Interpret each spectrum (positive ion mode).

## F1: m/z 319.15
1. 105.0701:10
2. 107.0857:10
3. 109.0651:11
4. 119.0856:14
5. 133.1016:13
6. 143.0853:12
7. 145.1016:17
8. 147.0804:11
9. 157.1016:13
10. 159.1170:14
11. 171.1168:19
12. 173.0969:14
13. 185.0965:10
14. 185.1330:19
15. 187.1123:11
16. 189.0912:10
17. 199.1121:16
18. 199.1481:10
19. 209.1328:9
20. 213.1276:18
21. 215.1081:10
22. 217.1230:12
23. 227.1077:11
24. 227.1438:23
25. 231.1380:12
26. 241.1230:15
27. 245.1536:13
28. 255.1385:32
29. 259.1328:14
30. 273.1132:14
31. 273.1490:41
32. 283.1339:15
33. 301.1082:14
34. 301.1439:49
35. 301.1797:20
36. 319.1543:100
By mass alone: 159.1170 C12H15+, 143.0853 C11H11+, 119.0856 C9H11+, 109.0651 C7H9O+, 107.0857 C8H11+, 105.0701 C8H9+. No confident formula. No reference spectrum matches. RT = 5.6 min

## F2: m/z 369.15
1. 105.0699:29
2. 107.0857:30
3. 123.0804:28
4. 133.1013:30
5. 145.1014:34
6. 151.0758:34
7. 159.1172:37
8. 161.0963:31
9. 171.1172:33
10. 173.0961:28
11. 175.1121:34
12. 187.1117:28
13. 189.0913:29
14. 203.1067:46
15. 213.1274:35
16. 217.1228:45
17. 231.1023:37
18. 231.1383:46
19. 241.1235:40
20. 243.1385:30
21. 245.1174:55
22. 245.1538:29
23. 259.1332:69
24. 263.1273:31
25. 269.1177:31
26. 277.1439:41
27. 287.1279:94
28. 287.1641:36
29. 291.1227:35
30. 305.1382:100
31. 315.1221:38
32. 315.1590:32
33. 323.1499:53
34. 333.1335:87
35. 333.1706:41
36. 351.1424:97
By mass alone: 171.1172 C13H15+, 159.1172 C12H15+, 151.0758 C9H11O2+, 133.1013 C10H13+, 123.0804 C8H11O+, 107.0857 C8H11+, 105.0699 C8H9+. No confident formula. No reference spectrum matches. RT = 5.4 min

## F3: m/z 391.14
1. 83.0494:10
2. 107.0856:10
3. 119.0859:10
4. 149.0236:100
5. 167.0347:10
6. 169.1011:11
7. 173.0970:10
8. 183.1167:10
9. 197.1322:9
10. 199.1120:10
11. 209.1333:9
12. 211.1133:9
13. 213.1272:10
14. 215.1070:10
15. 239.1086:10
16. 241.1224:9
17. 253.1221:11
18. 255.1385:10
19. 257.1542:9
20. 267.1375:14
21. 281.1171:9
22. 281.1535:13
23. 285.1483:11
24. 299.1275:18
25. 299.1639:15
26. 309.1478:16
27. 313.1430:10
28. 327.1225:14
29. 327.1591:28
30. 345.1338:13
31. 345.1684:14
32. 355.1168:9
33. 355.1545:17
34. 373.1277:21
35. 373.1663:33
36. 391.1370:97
By mass alone: 169.1011 C13H13+, 119.0859 C9H11+, 107.0856 C8H11+, 83.0494 C5H7O+. No confident formula. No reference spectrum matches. RT = 5.2 min

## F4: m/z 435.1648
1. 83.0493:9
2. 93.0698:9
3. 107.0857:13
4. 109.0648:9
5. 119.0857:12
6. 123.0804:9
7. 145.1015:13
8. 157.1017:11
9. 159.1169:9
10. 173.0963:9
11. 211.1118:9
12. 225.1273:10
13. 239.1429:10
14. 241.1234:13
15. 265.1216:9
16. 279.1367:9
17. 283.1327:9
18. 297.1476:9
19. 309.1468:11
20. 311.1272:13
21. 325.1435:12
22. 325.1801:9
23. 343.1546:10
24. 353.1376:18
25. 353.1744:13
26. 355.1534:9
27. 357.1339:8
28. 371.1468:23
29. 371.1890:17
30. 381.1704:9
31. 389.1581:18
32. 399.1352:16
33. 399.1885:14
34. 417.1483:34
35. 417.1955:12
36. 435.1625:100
By mass alone: 159.1169 C12H15+, 123.0804 C8H11O+, 119.0857 C9H11+, 109.0648 C7H9O+, 107.0857 C8H11+, 93.0698 C7H9+, 83.0493 C5H7O+. No confident formula. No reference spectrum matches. RT = 5.4 min

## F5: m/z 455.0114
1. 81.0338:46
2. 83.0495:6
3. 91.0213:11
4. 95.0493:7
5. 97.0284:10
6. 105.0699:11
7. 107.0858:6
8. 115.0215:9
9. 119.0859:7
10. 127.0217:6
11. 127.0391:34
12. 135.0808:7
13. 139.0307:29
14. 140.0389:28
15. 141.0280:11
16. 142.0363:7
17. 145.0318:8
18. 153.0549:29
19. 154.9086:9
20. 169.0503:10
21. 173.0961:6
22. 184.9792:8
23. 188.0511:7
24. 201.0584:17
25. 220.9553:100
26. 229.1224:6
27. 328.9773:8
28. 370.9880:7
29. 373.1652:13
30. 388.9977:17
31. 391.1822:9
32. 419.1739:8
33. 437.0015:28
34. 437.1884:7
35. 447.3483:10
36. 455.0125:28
By mass alone: 153.0549 C8H9O3+, 135.0808 C9H11O+, 127.0391 C6H7O3+, 119.0859 C9H11+, 107.0858 C8H11+, 105.0699 C8H9+, 97.0284 C5H5O2+, 95.0493 C6H7O+, 83.0495 C5H7O+, 81.0338 C5H5O+. No confident formula. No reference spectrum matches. RT = 5.4 min

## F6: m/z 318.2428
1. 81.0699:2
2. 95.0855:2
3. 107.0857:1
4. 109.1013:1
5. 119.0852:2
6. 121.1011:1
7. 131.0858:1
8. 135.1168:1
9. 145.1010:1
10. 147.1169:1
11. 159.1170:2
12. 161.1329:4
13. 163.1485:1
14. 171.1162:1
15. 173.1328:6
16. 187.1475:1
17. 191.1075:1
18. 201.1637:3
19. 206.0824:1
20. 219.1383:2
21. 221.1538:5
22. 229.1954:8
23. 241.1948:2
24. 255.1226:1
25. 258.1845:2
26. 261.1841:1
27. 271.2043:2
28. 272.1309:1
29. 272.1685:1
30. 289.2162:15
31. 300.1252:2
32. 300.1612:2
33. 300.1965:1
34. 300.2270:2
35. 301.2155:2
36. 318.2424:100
By mass alone: 173.1328 C13H17+, 163.1485 C12H19+, 161.1329 C12H17+, 159.1170 C12H15+, 147.1169 C11H15+, 121.1011 C9H13+, 119.0852 C9H11+, 109.1013 C8H13+, 107.0857 C8H11+, 95.0855 C7H11+, 81.0699 C6H9+. No confident formula. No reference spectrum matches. RT = 5.3 min

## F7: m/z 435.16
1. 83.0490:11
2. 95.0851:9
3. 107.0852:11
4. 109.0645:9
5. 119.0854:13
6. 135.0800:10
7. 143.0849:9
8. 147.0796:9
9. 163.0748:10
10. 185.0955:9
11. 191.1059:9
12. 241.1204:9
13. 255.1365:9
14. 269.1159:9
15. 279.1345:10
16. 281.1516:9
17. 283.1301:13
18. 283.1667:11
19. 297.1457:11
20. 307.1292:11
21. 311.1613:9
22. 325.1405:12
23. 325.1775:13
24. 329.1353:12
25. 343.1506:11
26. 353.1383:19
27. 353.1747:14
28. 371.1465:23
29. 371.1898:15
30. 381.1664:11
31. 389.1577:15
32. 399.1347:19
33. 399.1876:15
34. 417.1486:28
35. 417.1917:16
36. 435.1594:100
Reads as calcium adduct ion (CaC17H33NO7S+). RT = 5.5 min

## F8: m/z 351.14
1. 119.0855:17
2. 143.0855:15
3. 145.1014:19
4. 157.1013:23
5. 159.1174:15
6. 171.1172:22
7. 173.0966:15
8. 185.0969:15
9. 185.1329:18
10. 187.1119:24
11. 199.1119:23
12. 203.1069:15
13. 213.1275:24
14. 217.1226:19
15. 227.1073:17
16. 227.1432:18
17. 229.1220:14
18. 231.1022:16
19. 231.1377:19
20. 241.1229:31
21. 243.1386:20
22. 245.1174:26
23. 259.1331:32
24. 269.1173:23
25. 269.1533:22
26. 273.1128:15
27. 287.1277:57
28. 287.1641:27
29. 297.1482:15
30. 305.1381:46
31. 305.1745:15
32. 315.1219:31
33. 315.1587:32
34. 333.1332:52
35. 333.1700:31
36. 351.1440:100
By mass alone: 171.1172 C13H15+, 159.1174 C12H15+, 143.0855 C11H11+, 119.0855 C9H11+. No confident formula. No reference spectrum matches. RT = 5.2 min

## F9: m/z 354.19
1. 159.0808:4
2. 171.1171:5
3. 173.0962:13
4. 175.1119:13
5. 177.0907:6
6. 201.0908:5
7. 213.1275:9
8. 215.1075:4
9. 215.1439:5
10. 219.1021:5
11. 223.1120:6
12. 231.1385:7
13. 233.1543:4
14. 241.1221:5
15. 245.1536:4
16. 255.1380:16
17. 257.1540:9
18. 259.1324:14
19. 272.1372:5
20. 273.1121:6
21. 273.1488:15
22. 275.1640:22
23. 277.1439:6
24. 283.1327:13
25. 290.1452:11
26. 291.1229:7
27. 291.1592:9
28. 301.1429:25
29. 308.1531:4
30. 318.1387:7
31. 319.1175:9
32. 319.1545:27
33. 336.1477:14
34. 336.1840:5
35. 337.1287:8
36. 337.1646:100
No confident formula. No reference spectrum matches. RT = 5.3 min

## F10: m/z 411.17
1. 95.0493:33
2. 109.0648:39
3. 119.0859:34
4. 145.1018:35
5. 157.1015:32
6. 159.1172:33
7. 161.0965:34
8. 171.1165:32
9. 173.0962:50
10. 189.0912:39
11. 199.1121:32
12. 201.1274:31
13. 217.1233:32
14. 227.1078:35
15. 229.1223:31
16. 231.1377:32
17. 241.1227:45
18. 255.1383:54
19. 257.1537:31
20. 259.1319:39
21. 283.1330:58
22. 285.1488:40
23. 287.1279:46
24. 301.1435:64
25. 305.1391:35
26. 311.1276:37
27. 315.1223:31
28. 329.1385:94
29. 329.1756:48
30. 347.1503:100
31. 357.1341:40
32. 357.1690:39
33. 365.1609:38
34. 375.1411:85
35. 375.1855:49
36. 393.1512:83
Reads as calcium adduct ion (CaC16H34NO6Cl+). A better scan would help confirm this. RT = 5.4 min

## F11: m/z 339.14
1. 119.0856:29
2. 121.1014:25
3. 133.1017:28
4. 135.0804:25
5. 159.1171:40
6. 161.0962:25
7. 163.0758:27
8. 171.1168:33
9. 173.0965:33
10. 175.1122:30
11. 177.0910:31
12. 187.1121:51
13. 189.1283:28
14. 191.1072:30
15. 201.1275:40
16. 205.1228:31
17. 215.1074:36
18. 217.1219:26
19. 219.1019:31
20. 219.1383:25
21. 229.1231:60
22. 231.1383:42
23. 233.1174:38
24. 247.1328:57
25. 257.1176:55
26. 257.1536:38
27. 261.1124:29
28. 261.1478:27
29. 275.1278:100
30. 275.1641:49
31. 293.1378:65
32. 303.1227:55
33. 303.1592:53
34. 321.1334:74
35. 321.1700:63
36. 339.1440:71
Reads as calcium adduct ion (CaC17H28O2Cl+). RT = 5.4 min

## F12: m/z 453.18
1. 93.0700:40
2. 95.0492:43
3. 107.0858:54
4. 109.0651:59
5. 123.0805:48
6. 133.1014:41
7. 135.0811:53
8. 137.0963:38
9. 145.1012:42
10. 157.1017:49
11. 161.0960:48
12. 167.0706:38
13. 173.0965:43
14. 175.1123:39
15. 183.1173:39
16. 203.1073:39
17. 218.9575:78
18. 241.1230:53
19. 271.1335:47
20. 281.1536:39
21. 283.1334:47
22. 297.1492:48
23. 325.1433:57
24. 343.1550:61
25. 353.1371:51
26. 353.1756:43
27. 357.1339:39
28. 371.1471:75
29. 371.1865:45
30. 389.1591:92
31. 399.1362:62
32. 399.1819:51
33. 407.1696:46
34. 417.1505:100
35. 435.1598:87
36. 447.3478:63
Reads as metal adduct ion. RT = 5.3 min

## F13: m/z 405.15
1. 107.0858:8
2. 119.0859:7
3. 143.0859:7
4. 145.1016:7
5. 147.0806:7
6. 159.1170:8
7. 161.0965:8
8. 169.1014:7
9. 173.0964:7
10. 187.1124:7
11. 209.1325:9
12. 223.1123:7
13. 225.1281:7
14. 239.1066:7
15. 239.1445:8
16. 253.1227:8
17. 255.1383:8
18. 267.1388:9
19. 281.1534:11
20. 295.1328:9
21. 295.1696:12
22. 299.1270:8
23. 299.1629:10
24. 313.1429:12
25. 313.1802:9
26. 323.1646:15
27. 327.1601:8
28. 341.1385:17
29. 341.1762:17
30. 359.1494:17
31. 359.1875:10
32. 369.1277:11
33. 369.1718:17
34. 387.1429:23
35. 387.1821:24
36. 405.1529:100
Reads as metal adduct ion. RT = 5.6 min

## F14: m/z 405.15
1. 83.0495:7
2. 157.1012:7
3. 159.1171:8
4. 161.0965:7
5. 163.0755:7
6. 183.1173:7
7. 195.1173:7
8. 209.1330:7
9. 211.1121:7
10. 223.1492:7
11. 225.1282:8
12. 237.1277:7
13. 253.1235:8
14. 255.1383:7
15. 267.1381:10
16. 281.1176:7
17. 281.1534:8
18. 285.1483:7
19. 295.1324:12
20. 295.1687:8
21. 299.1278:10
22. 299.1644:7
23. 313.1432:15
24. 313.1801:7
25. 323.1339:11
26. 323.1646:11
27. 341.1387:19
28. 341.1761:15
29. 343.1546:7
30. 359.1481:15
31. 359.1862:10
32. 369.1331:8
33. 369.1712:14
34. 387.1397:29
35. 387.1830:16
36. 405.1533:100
Reads as metal adduct ion. RT = 5.2 min

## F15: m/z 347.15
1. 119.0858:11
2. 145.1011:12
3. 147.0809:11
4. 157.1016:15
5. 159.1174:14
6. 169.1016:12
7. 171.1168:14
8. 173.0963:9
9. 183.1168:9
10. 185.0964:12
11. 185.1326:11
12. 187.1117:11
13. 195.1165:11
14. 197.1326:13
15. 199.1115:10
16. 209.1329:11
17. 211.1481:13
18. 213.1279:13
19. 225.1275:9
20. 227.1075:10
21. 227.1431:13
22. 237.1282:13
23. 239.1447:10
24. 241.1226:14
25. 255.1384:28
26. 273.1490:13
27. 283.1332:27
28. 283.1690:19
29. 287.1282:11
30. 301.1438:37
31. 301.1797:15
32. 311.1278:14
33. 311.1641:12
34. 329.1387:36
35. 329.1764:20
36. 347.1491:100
By mass alone: 171.1168 C13H15+, 169.1016 C13H13+, 159.1174 C12H15+, 119.0858 C9H11+. No confident formula. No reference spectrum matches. RT = 5.4 min

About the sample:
Source given for the study: environmental samples
MS platform: Q Exactive
Preparation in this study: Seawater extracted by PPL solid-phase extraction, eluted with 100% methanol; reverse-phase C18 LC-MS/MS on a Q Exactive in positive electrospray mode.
Material: seawater dissolved organic matter
Extract: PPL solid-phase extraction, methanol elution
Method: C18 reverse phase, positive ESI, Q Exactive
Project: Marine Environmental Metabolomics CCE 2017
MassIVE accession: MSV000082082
